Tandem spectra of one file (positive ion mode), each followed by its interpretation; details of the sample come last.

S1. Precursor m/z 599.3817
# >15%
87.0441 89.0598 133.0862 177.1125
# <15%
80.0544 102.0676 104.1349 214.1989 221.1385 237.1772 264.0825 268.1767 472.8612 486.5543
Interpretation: Small ions: 133.0862 C6H13O3+, 89.0598 C4H9O2+, 87.0441 C4H7O2+. Possible markers: 133.0862 (polyethylene glycol unit), 89.0598 (polyethylene glycol unit). Elutes at 95 s. Energy setting: 35.

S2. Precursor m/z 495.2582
# >15%
70.0652 [C4H8N+] 127.0868 [C6H11N2O+] 129.1025 [C6H13N2O+] 155.0817 [C7H11N2O2+] 242.1506 [C11H20N3O3+] 296.1249 [C13H18N3O5+] 339.2040 [C16H27N4O4+]
# <15%
72.0809 [C4H10N+] 86.0602 [C4H8NO+] 112.0758 [C6H10NO+] 128.0708 [C6H10NO2+] 140.0710 [C7H10NO2+] 169.0976 [C8H13N2O2+] 169.1339 [C9H17N2O+] 183.0766 [C8H11N2O3+] 185.1289 [C9H17N2O2+] 226.1192 [C10H16N3O3+] 254.1145 [C11H16N3O4+] 367.1629 424.1855 477.2477 [C22H33N6O6+ loss of H2O] 495.2638
Interpretation: Best ion formula, uncertain: C22H35N6O7+. (p = 0.67). Elutes at 98 s. Energy setting: 35.

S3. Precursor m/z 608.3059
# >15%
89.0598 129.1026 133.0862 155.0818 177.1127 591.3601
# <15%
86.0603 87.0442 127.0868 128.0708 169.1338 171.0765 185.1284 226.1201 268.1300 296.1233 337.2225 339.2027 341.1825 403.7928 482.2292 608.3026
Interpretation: Small ions: 171.0765 C7H11N2O3+, 169.1338 C9H17N2O+, 155.0818 C7H11N2O2+, 133.0862 C6H13O3+, 129.1026 C6H13N2O+, 128.0708 C6H10NO2+, 127.0868 C6H11N2O+, 89.0598 C4H9O2+, 87.0442 C4H7O2+, 86.0603 C4H8NO+. Possible markers: 133.0862 (polyethylene glycol unit), 89.0598 (polyethylene glycol unit). The spectrum may be mixed. Elutes at 97 s. Energy setting: 35.

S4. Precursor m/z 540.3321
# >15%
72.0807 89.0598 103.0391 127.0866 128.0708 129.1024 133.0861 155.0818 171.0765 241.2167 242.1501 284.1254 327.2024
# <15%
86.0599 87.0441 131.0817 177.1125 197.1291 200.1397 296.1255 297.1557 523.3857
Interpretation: Small ions: 171.0765 C7H11N2O3+, 155.0818 C7H11N2O2+, 133.0861 C6H13O3+, 131.0817 C5H11N2O2+, 129.1024 C6H13N2O+, 128.0708 C6H10NO2+, 127.0866 C6H11N2O+, 103.0391 C4H7O3+, 89.0598 C4H9O2+, 87.0441 C4H7O2+, 86.0599 C4H8NO+, 72.0807 C4H10N+. Possible markers: 133.0861 (polyethylene glycol unit), 89.0598 (polyethylene glycol unit). Elutes at 97 s. Energy setting: 35.

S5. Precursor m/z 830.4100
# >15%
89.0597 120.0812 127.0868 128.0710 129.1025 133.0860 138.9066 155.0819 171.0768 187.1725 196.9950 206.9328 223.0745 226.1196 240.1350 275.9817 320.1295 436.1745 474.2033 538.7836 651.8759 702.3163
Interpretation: Small ions: 171.0768 C7H11N2O3+, 155.0819 C7H11N2O2+, 133.0860 C6H13O3+, 129.1025 C6H13N2O+, 128.0710 C6H10NO2+, 127.0868 C6H11N2O+, 120.0812 C8H10N+, 89.0597 C4H9O2+. Possible markers: 133.0860 (polyethylene glycol unit), 120.0812 (phenylalanine immonium), 89.0597 (polyethylene glycol unit). Elutes at 96 s. Energy setting: 35.

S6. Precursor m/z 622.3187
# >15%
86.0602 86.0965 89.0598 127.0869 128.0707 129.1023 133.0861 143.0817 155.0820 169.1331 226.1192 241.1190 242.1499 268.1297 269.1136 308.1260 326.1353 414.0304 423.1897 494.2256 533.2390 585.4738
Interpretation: Small ions: 155.0820 C7H11N2O2+, 143.0817 C6H11N2O2+, 133.0861 C6H13O3+, 129.1023 C6H13N2O+, 128.0707 C6H10NO2+, 127.0869 C6H11N2O+, 89.0598 C4H9O2+, 86.0965 C5H12N+, 86.0602 C4H8NO+. Possible markers: 133.0861 (polyethylene glycol unit), 89.0598 (polyethylene glycol unit), 86.0965 (leucine or isoleucine immonium). The spectrum may be mixed. Elutes at 98 s. Energy setting: 35.

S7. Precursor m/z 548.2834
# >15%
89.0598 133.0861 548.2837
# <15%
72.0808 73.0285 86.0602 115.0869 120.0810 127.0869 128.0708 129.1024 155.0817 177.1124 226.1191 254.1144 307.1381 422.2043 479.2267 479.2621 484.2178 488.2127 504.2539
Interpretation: Small ions: 155.0817 C7H11N2O2+, 133.0861 C6H13O3+, 129.1024 C6H13N2O+, 128.0708 C6H10NO2+, 127.0869 C6H11N2O+, 120.0810 C8H10N+, 115.0869 C5H11N2O+, 89.0598 C4H9O2+, 86.0602 C4H8NO+, 73.0285 C3H5O2+, 72.0808 C4H10N+. Possible markers: 133.0861 (polyethylene glycol unit), 120.0810 (phenylalanine immonium), 89.0598 (polyethylene glycol unit). Elutes at 98 s. Energy setting: 35.

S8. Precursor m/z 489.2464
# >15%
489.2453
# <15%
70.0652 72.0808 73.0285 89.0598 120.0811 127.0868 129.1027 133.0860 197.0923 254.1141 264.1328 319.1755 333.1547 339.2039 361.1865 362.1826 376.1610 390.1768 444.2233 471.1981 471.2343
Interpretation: Mass differences fit H2O to 471.2343, CH3NO to 444.2233. Small ions: 133.0860 C6H13O3+, 129.1027 C6H13N2O+, 127.0868 C6H11N2O+, 120.0811 C8H10N+, 89.0598 C4H9O2+, 73.0285 C3H5O2+, 72.0808 C4H10N+, 70.0652 C4H8N+. Possible markers: 133.0860 (polyethylene glycol unit), 89.0598 (polyethylene glycol unit), 70.0652 (proline immonium). Elutes at 99 s. Energy setting: 35.

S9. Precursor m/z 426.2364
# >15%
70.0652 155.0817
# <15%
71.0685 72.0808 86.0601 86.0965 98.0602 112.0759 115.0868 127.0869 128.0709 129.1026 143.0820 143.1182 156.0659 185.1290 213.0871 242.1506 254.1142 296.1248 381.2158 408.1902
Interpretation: Small ions: 155.0817 C7H11N2O2+, 143.1182 C7H15N2O+, 129.1026 C6H13N2O+, 128.0709 C6H10NO2+, 127.0869 C6H11N2O+, 115.0868 C5H11N2O+, 98.0602 C5H8NO+, 86.0965 C5H12N+, 86.0601 C4H8NO+, 72.0808 C4H10N+, 70.0652 C4H8N+. Possible markers: 70.0652 (proline immonium). Formula candidates: C19H32N5O6+ (score 0.08, explains 92%). The spectrum may be mixed. Elutes at 99 s. Energy setting: 35.

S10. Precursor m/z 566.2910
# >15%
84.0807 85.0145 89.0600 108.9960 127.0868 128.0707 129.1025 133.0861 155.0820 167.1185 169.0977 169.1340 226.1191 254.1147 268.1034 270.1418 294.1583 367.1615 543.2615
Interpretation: Small ions: 169.1340 C9H17N2O+, 169.0977 C8H13N2O2+, 167.1185 C9H15N2O+, 155.0820 C7H11N2O2+, 133.0861 C6H13O3+, 129.1025 C6H13N2O+, 128.0707 C6H10NO2+, 127.0868 C6H11N2O+, 89.0600 C4H9O2+, 84.0807 C5H10N+. Possible markers: 133.0861 (polyethylene glycol unit), 89.0600 (polyethylene glycol unit), 84.0807 (lysine or pipecolate immonium). Formula candidates: C28H44N3O7S+ (score 0.22, explains 91%). The spectrum may be mixed. Elutes at 97 s. Energy setting: 35.

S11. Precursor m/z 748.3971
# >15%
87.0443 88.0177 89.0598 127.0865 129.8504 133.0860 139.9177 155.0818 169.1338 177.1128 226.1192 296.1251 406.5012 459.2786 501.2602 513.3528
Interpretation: Small ions: 169.1338 C9H17N2O+, 155.0818 C7H11N2O2+, 133.0860 C6H13O3+, 127.0865 C6H11N2O+, 89.0598 C4H9O2+, 87.0443 C4H7O2+. Possible markers: 133.0860 (polyethylene glycol unit), 89.0598 (polyethylene glycol unit). Elutes at 98 s. Energy setting: 35.

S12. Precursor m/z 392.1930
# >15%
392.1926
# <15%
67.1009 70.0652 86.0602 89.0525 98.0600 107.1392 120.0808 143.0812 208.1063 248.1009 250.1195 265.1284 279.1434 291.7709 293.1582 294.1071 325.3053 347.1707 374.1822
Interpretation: Mass differences fit H2O to 374.1822, CH3NO to 347.1707. Small ions: 143.0812 C6H11N2O2+, 120.0808 C8H10N+, 98.0600 C5H8NO+, 86.0602 C4H8NO+, 70.0652 C4H8N+. Possible markers: 120.0808 (phenylalanine immonium), 70.0652 (proline immonium). Elutes at 99 s. Energy setting: 35.

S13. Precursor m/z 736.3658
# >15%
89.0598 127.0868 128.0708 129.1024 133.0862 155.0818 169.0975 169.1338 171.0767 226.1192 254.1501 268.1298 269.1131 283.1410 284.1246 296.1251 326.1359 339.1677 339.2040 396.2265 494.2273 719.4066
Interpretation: Small ions: 171.0767 C7H11N2O3+, 169.1338 C9H17N2O+, 169.0975 C8H13N2O2+, 155.0818 C7H11N2O2+, 133.0862 C6H13O3+, 129.1024 C6H13N2O+, 128.0708 C6H10NO2+, 127.0868 C6H11N2O+, 89.0598 C4H9O2+. Possible markers: 133.0862 (polyethylene glycol unit), 89.0598 (polyethylene glycol unit). Formula candidates: C36H54N3O13+ (score 0.15, explains 94%). Elutes at 98 s. Energy setting: 35.

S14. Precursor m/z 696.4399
# >15%
87.0442 [C4H7O2+] 89.0598 [C4H9O2+] 127.0867 128.0708 129.1025 133.0862 [C6H13O3+] 155.0819 171.0768 177.1126 [C8H17O4+] 679.4138 [C30H63O16+ loss of NH3]
# <15%
86.0602 86.0966 115.0869 143.0815 183.1496 221.1391 [C10H21O5+] 226.1193 [C12H18O4+•] 242.1512 269.1134 326.1350 339.2039 [C18H29NO5+•] 679.3482
Interpretation: Likely HO-PEG15-OH, OCCOCCOCCOCCOCCOCCOCCOCCOCCOCCOCCOCCOCCOCCOCCO (C30H62O16, [M+NH4]+). Class: Organooxygen compounds. (p = 0.87). Elutes at 97 s. Energy setting: 35.
Ranked candidates for C30H62O16 [M+NH4]+: HO-PEG15-OH, OCCOCCOCCOCCOCCOCCOCCOCCOCCOCCOCCOCCOCCOCCOCCO, p=0.87; not listed, p=0.13

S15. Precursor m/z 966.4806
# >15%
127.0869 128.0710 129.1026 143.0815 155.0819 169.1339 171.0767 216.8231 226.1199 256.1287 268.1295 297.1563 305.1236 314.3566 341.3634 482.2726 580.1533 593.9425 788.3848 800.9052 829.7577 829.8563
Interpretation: Small ions: 171.0767 C7H11N2O3+, 169.1339 C9H17N2O+, 155.0819 C7H11N2O2+, 143.0815 C6H11N2O2+, 129.1026 C6H13N2O+, 128.0710 C6H10NO2+, 127.0869 C6H11N2O+. Elutes at 95 s. Energy setting: 35.

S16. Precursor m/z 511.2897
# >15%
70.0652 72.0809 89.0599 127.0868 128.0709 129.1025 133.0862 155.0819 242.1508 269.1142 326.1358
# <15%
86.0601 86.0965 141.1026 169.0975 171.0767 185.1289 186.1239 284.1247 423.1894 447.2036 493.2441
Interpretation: Small ions: 171.0767 C7H11N2O3+, 169.0975 C8H13N2O2+, 155.0819 C7H11N2O2+, 141.1026 C7H13N2O+, 133.0862 C6H13O3+, 129.1025 C6H13N2O+, 128.0709 C6H10NO2+, 127.0868 C6H11N2O+, 89.0599 C4H9O2+, 86.0965 C5H12N+, 86.0601 C4H8NO+, 72.0809 C4H10N+, 70.0652 C4H8N+. Possible markers: 133.0862 (polyethylene glycol unit), 89.0599 (polyethylene glycol unit), 70.0652 (proline immonium). The spectrum may be mixed. Elutes at 98 s. Energy setting: 35.

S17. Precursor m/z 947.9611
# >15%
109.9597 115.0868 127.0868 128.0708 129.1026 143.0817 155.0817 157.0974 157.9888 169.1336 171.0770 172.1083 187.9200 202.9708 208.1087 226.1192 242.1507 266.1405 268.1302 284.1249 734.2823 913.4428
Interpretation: Small ions: 172.1083 C7H14N3O2+, 171.0770 C7H11N2O3+, 169.1336 C9H17N2O+, 157.0974 C7H13N2O2+, 155.0817 C7H11N2O2+, 143.0817 C6H11N2O2+, 129.1026 C6H13N2O+, 128.0708 C6H10NO2+, 127.0868 C6H11N2O+, 115.0868 C5H11N2O+. Elutes at 92 s. Energy setting: 35.

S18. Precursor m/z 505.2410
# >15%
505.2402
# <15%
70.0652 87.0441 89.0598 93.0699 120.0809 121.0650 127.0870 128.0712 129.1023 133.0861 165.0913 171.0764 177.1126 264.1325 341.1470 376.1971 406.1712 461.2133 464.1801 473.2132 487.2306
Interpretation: Small ions: 171.0764 C7H11N2O3+, 133.0861 C6H13O3+, 129.1023 C6H13N2O+, 128.0712 C6H10NO2+, 127.0870 C6H11N2O+, 121.0650 C8H9O+, 120.0809 C8H10N+, 93.0699 C7H9+, 89.0598 C4H9O2+, 87.0441 C4H7O2+, 70.0652 C4H8N+. Possible markers: 133.0861 (polyethylene glycol unit), 120.0809 (phenylalanine immonium), 89.0598 (polyethylene glycol unit). The spectrum may be mixed. Elutes at 99 s. Energy setting: 35.

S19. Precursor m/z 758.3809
# >15%
86.0601 [C4H8NO+] 86.0966 [C5H12N+] 127.0869 [C6H11N2O+] 128.0709 [C6H10NO2+] 129.1025 [C6H13N2O+] 141.1029 [C7H13N2O+] 143.0818 [C6H11N2O2+] 155.0819 [C7H11N2O2+] 169.1339 [C9H17N2O+] 171.0767 [C7H11N2O3+] 193.0973 [C10H13N2O2+] 226.1193 [C10H16N3O3+] 242.1136 [C10H16N3O4+] 252.1353 [C12H18N3O3+] 254.1501 [C12H20N3O3+] 266.1152 [C14H18O5+•] 282.1456 [C13H20N3O4+] 283.1409 [C12H19N4O4+] 294.1573 296.1241 [C13H18N3O5+] 325.1552 367.1628
Interpretation: Best ion formula, uncertain: C38H56N5O9S+. (p = 0.58). Elutes at 95 s. Energy setting: 35.
Ranked candidates for C38H55N5O9S [M+H]+: Vaniprevir, CCC1CC1(NC(=O)C1CC2CN1C(=O)C(C(C)(C)C)N=C(O)OCC(C)(C)CCCCc1cccc3c1CN(C3)C(=O)O2)C(=O)NS(=O)(=O)C1CC1, p=0.47; not listed, p=0.53

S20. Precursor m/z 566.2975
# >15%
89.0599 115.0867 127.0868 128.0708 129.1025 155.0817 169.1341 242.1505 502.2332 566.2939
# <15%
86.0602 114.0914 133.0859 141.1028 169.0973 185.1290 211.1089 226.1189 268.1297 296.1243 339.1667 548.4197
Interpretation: Small ions: 169.1341 C9H17N2O+, 169.0973 C8H13N2O2+, 155.0817 C7H11N2O2+, 141.1028 C7H13N2O+, 133.0859 C6H13O3+, 129.1025 C6H13N2O+, 128.0708 C6H10NO2+, 127.0868 C6H11N2O+, 115.0867 C5H11N2O+, 114.0914 C6H12NO+, 89.0599 C4H9O2+, 86.0602 C4H8NO+. Possible markers: 133.0859 (polyethylene glycol unit), 89.0599 (polyethylene glycol unit). Elutes at 99 s. Energy setting: 35.

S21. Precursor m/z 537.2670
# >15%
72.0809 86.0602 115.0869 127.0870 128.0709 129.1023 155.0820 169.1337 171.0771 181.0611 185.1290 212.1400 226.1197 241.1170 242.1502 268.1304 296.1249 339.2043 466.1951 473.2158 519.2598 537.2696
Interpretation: Small ions: 169.1337 C9H17N2O+, 155.0820 C7H11N2O2+, 129.1023 C6H13N2O+, 128.0709 C6H10NO2+, 127.0870 C6H11N2O+, 115.0869 C5H11N2O+, 86.0602 C4H8NO+, 72.0809 C4H10N+. Formula candidates: C24H37N6O8+ (score 0.09, explains 94%). Elutes at 98 s. Energy setting: 35.

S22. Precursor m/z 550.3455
# >15%
72.0809 87.0442 [C4H7O2+] 89.0598 [C4H9O2+] 121.0651 [C8H9O+] 127.0868 129.1025 133.0862 [C6H13O3+] 136.0759 155.0819 169.0976 177.1127 [C8H17O4+] 197.0925 226.1191 254.1142 [C13H18O5+•] 297.1933 [C16H27NO4+•] 351.1678 422.2052 533.3199 550.3381 [C23H52NO13+ precursor]
# <15%
115.0867 171.0770 479.2276
Interpretation: Best ion formula, uncertain: C23H52NO13+. The call may need more than this one scan. (p = 0.60). Elutes at 97 s. Energy setting: 35.

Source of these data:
Sample origin: Homo sapiens
Instrument: Obitrap ID-X Tribrid
This injection: time: 2-10 days (fresh, pre-placement); decomposition stage: Fresh; method: reversed-phase C18, positive ESI, lipidomics; clinical group: deceased body donor; material: tibial bone
Title: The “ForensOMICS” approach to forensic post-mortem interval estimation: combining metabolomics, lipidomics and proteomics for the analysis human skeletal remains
